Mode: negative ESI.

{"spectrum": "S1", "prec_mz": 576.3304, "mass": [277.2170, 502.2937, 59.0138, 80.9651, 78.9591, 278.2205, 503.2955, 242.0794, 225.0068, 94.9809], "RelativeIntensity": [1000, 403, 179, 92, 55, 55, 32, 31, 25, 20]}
Ion formula probably C28H51NO9P-. CE 27.5.

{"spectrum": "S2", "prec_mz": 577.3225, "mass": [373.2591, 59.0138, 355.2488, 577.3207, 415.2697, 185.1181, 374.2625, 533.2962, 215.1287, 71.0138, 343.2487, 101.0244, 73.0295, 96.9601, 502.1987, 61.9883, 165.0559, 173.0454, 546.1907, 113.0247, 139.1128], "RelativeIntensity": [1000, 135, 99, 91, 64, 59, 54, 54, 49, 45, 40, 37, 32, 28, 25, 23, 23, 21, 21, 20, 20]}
Ion formula probably C28H49O12-. CE 27.5.

{"spectrum": "S3", "prec_mz": 578.2453, "mass": [61.9883, 59.0138, 99.0451, 515.2488, 57.0345, 125.0244, 101.0244, 413.2181, 371.2073, 71.0138, 113.0243, 85.0295, 353.1967, 73.0294, 435.2249, 143.0352, 471.2616, 173.0460, 161.0455, 96.9603, 99.0089, 516.2544, 152.0117, 83.0138], "RelativeIntensity": [1000, 543, 477, 399, 358, 251, 189, 144, 124, 106, 49, 48, 45, 41, 39, 37, 36, 34, 33, 24, 24, 22, 21, 20], "ion": ["", "C2H3O2-", "C5H7O2-", "", "C3H5O-", "C6H5O3-", "C4H5O3-", "", "", "C3H3O2-", "C5H5O3-", "C4H5O2-", "", "C3H5O2-", "", "", "", "", "", "", "", "", "", ""]}
Ion formula probably C25H40NO14-. CE 27.5.

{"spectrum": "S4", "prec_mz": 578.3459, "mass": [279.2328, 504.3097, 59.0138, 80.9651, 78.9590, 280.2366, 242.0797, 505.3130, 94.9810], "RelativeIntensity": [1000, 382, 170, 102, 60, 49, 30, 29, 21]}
Ion formula probably C28H53NO9P-. CE 27.5.

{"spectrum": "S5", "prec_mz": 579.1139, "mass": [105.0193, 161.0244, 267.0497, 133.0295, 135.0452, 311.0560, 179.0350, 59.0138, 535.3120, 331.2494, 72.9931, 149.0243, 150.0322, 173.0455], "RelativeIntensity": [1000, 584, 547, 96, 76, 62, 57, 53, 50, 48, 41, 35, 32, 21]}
By mass alone: 105.0193 C3H5O4-, 59.0138 C2H3O2-. CE 27.5.

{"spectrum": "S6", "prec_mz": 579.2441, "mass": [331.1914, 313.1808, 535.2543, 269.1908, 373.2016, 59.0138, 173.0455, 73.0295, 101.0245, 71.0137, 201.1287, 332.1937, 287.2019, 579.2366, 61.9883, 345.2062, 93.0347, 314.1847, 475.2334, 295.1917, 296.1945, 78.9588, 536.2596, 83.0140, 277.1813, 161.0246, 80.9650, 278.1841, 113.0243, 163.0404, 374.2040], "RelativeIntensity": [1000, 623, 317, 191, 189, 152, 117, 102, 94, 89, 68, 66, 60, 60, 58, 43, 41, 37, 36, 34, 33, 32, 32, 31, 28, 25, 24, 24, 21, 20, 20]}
C29H39O12-; most likely C29H40O12 as [M-H]-. No structure assigned. CE 27.5.

{"spectrum": "S7", "prec_mz": 579.2839, "mass": [579.2840, 80.9651, 225.0074, 94.9808, 164.9863, 79.9574, 152.9863, 71.0138, 148.9914, 78.9859, 122.9760, 134.9759, 299.0436, 125.0243, 206.9966, 279.2320, 106.9808, 87.0087, 101.0245, 96.9600, 85.0296, 182.9973, 73.0294, 243.0175, 97.0294, 127.0399, 136.9915], "RelativeIntensity": [1000, 597, 160, 151, 111, 78, 67, 62, 56, 50, 39, 35, 29, 28, 28, 28, 27, 26, 26, 24, 22, 21, 20, 15, 13, 13, 13], "ion": ["C27H47O11S- precursor", "HO3S-", "C6H9O7S-", "CH3O3S-", "C4H5O5S-", "", "C3H5O5S-", "C3H3O2-", "C4H5O4S-", "CH3O2S-", "C2H3O4S-", "C3H3O4S-", "", "C6H5O3-", "", "", "C2H3O3S-", "C3H3O3-", "C4H5O3-", "HO4S-", "", "", "", "", "", "", ""]}
Probably SQMG 18:2, C27H48O11S, as [M-H]-. CE 27.5.

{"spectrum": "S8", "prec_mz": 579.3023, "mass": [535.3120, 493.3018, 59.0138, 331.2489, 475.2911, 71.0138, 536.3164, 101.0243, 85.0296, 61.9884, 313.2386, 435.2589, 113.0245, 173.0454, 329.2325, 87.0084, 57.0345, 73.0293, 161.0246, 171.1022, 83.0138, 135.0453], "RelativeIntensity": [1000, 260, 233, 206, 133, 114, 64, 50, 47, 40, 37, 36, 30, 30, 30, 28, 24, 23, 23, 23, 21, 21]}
C27H47O13-; most likely C27H48O13 as [M-H]-. No structure assigned. CE 27.5.

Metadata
Species named by the depositors: Canna indica
Instrument: Q Exactive
Study: Reference metabolome of Canna indica, several tissues, redundant spectra removed
